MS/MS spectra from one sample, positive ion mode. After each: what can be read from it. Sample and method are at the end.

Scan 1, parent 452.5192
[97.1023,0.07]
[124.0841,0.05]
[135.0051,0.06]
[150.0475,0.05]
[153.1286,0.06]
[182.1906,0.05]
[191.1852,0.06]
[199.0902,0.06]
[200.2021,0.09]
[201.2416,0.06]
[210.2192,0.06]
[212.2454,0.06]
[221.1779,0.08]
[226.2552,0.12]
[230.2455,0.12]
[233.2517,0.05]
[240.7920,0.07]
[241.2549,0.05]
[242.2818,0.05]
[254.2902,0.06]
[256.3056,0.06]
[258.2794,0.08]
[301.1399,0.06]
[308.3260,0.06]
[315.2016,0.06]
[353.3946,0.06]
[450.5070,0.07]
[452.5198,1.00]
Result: Best ion formula, uncertain: C31H66N+. Retention time: 10.2 min.

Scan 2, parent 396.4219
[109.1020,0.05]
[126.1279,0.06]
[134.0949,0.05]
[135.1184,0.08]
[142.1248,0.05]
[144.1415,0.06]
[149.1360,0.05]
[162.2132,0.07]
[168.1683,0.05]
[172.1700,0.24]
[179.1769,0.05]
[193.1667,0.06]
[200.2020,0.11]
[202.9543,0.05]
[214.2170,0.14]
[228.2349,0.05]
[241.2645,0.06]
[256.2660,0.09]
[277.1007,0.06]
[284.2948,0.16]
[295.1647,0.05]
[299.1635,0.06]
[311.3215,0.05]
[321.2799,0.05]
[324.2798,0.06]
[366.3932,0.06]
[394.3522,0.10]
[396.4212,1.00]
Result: Best ion formula, uncertain: C26H54NO+. A better scan would help confirm this. Retention time: 10.1 min.

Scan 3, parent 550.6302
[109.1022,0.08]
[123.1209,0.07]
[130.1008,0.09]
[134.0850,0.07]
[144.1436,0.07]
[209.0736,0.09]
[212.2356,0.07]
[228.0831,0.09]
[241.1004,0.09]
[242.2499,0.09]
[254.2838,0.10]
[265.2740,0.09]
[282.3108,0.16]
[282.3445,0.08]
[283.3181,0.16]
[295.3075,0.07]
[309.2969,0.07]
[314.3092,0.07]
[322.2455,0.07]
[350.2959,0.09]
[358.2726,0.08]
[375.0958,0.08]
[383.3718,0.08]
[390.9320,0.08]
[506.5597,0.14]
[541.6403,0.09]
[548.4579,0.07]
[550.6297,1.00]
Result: Best ion formula, uncertain: C38H80N+. A better scan would help confirm this. Retention time: 9.9 min.

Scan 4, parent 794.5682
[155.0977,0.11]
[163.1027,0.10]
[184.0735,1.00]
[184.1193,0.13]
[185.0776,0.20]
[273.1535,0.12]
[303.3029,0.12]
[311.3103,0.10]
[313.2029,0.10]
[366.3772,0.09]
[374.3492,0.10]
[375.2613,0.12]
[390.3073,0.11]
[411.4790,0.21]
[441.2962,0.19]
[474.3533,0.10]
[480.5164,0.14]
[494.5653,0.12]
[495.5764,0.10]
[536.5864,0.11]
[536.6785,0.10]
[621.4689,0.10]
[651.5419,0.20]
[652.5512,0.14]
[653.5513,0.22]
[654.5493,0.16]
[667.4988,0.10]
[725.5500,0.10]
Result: Best ion formula, uncertain: C45H81NO8P+. Retention time: 9.3 min.
Peak assignments: 653.5513 C43H73O4+ loss of C2H8NO4P | 494.5653 C34H72N+ | 480.5164 C32H66NO+ | 441.2962 C21H46O7P+ | 303.3029 C22H39+ | 184.0735 C5H15NO4P+

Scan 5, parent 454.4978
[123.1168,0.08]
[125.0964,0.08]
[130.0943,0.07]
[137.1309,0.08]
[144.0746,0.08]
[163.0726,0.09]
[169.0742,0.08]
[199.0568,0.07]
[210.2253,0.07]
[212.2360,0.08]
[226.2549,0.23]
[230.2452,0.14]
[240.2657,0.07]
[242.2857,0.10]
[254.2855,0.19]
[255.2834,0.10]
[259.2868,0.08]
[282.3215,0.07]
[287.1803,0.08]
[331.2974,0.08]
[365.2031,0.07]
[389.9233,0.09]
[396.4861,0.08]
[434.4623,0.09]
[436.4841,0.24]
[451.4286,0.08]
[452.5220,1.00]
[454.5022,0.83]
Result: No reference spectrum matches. No confident formula. Low-mass fragments fit 125.0964 C8H13O+, 123.1168 C9H15+. Retention time: 10.2 min.

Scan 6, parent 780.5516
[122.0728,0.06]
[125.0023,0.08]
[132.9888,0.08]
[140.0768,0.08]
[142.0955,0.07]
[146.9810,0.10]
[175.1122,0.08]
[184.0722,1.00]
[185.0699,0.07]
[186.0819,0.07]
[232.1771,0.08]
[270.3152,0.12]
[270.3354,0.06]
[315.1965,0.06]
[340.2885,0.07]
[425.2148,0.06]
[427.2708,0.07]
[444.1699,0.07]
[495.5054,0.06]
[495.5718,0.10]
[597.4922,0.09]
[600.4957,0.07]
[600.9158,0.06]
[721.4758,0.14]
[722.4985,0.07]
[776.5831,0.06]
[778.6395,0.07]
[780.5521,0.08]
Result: Likely formula C44H78NO8P ([M+H]+, ion C44H79NO8P+). Likely class: Glycerophospholipids. Retention time: 7.2 min.
Peak assignments: 780.5521 C44H79NO8P+ precursor | 721.4758 C41H70O8P+ loss of C3H9N | 600.4957 C38H66NO4+ loss of C6H13O4P | 315.1965 C20H27O3+ | 270.3152 C18H40N+ | 184.0722 C5H15NO4P+ | 175.1122 C12H15O+

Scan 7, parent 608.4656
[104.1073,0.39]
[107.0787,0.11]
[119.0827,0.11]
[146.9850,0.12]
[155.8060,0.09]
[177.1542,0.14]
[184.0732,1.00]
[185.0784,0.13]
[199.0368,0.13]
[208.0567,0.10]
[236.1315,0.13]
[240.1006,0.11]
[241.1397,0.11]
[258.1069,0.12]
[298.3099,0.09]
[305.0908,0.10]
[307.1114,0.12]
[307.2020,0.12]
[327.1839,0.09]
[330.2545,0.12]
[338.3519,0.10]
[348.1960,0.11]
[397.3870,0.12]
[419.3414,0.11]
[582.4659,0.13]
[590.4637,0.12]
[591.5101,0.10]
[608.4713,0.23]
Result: A weak lead: LPC 24:0, C32H66NO7P, [M+H]+. Retention time: 7.9 min.
Peak assignments: 608.4713 C32H67NO7P+ precursor | 307.2020 C15H32O4P+ | 298.3099 C19H40NO+ | 199.0368 C5H12O6P+ | 184.0732 C5H15NO4P+ | 146.9850 C4H4O4P+ | 104.1073 C5H14NO+

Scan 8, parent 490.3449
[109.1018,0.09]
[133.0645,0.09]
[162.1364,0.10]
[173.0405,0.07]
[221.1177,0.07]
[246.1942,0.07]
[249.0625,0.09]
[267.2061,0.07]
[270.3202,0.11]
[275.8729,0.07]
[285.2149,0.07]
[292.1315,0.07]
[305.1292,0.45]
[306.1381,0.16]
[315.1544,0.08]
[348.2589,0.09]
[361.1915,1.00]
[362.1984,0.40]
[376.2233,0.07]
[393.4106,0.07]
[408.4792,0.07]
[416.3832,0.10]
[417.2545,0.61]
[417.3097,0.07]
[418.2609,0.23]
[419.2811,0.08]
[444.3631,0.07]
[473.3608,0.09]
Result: Best ion formula, uncertain: C31H44N3O2+. A better scan would help confirm this. Retention time: 8.9 min.
Peak assignments: 417.2545 C27H33N2O2+ loss of C4H11N | 362.1984 C23H26N2O2+• | 361.1915 C23H25N2O2+ loss of C8H19N | 305.1292 C19H17N2O2+ loss of C12H27N | 292.1315 C19H18NO2+ loss of C12H26N2 | 267.2061 C15H27N2O2+ | 133.0645 C9H9O+ | 109.1018 C8H13+

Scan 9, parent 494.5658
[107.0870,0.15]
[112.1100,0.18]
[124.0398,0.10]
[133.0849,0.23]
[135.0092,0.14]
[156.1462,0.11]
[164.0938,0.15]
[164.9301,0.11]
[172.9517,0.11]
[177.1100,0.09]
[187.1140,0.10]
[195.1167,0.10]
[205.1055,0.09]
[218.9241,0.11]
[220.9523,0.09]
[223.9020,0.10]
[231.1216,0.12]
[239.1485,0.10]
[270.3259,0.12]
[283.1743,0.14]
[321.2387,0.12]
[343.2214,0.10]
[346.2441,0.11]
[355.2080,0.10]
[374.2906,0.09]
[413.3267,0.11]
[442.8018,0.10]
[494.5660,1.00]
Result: Best ion formula, uncertain: C34H72N+. Some main peaks are unassigned, so the spectrum may be mixed. Retention time: 7.0 min.

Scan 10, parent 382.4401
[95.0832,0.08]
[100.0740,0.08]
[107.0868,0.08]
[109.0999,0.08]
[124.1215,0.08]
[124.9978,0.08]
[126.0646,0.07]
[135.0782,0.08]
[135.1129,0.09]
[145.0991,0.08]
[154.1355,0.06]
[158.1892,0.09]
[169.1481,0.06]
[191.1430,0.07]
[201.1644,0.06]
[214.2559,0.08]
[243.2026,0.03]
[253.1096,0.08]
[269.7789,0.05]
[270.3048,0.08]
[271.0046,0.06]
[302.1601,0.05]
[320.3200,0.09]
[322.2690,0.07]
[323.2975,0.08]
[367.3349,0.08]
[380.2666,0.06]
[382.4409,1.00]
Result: Best ion formula, uncertain: C26H56N+. Retention time: 8.7 min.

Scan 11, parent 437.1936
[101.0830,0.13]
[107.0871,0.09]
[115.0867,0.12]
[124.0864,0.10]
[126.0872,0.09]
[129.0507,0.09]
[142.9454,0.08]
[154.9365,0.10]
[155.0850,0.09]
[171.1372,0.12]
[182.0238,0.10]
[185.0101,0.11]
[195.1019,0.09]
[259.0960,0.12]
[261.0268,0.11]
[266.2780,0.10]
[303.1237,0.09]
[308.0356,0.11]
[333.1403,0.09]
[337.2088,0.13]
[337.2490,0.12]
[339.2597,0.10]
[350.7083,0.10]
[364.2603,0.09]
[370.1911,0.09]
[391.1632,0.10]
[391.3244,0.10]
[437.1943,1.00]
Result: Best ion formula, uncertain: C24H30NaO6+. A better scan would help confirm this. Retention time: 5.5 min.

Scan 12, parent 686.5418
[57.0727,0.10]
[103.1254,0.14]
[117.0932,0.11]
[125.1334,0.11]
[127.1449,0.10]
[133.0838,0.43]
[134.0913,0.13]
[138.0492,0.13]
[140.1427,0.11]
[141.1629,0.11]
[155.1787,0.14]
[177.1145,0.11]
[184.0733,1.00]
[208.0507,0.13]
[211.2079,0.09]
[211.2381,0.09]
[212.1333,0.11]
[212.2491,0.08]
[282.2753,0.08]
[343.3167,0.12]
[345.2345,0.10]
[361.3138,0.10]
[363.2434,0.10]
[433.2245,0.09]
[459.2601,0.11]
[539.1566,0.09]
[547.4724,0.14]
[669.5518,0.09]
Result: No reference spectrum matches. No confident formula. Low-mass fragments fit 155.1787 C11H23+, 141.1629 C10H21+, 140.1427 C9H18N+. Retention time: 8.0 min.

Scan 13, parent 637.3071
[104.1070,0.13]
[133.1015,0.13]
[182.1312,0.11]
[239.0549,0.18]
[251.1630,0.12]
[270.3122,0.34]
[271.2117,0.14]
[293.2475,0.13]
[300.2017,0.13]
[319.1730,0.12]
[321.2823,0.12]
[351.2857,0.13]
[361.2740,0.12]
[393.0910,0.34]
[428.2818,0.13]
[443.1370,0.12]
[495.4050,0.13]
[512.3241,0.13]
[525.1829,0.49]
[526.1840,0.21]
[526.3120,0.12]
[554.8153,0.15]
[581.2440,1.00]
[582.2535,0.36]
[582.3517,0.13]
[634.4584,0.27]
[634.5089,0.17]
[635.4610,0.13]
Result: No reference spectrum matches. No confident formula. Mass differences fit C4H8 to 581.2440. Low-mass fragments fit 133.1015 C10H13+, 104.1070 C5H14NO+. Retention time: 7.5 min.

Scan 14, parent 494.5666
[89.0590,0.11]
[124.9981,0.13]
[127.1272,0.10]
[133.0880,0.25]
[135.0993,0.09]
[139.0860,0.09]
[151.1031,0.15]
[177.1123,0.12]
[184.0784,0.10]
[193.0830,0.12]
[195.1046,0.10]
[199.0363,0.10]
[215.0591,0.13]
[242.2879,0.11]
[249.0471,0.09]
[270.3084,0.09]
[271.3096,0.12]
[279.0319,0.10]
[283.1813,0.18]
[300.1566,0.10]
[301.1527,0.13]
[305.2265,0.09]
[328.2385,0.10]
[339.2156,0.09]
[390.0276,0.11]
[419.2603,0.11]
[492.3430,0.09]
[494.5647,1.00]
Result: Best ion formula, uncertain: C34H72N+. Some main peaks are unassigned, so the spectrum may be mixed. Retention time: 7.1 min.

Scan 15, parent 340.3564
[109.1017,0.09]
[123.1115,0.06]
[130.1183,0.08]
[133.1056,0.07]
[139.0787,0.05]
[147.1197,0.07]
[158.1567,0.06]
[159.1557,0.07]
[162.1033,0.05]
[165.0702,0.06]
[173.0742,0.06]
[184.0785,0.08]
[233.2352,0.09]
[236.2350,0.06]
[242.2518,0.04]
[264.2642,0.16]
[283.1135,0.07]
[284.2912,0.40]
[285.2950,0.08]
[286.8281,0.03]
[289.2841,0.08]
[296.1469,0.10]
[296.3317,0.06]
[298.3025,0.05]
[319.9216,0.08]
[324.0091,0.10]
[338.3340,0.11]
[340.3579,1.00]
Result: Ion formula C22H46NO+; adduct and structure open. A better scan would help confirm this. Retention time: 9.2 min.

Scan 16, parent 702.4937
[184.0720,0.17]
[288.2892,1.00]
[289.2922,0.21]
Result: Best ion formula, uncertain: C41H68NO8+. A better scan would help confirm this. Retention time: 5.4 min.
Peak assignments: 288.2892 C17H38NO2+ | 184.0720 C9H12O4+•

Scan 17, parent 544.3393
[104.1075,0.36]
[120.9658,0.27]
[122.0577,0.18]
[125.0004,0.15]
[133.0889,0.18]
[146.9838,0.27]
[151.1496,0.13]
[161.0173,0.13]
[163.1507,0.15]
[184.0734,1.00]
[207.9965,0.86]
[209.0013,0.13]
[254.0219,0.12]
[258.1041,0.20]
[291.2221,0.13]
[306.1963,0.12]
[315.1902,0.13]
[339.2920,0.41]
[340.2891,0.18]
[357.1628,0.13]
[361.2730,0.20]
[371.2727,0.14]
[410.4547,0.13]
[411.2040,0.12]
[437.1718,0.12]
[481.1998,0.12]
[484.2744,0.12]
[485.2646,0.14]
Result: Best ion formula, uncertain: C28H51NO7P+. Likely class: Glycerophospholipids. Retention time: 6.1 min.
Peak assignments: 485.2646 C25H42O7P+ loss of C3H9N | 371.2727 C21H40O3P+ loss of C7H11NO4 | 361.2730 C23H37O3+ loss of C5H14NO4P | 339.2920 C24H37N+• | 184.0734 C5H15NO4P+ | 146.9838 C4H4O4P+ | 125.0004 C2H6O4P+ | 104.1075 C5H14NO+

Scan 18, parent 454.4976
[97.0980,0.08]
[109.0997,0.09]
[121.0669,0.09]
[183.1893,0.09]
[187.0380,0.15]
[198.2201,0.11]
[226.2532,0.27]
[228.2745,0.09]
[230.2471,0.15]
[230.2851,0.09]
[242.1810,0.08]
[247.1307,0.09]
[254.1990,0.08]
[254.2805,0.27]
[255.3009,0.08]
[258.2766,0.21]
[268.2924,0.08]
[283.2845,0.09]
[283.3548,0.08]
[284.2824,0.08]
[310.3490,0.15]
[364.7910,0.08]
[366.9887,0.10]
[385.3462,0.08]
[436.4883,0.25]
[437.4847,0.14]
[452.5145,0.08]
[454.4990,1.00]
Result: Best ion formula, uncertain: C30H64NO+. Retention time: 9.9 min.

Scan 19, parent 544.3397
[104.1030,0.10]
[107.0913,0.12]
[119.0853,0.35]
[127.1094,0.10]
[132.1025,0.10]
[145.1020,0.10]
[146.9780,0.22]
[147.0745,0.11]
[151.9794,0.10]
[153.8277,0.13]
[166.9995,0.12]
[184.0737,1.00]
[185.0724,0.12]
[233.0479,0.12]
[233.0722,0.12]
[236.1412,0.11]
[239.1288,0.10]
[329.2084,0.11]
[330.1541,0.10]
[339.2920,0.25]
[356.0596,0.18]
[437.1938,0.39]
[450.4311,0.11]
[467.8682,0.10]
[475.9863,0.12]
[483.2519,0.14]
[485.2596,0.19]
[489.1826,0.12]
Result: Best ion formula, uncertain: C28H51NO7P+. Retention time: 5.8 min.

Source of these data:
Study organism: Pseudomonas aeruginosa group
MS platform: maXis
Sample metadata: setting: pH 8; material: sputum culture in artificial CF medium
Title: WinCF pH Experiments
MassIVE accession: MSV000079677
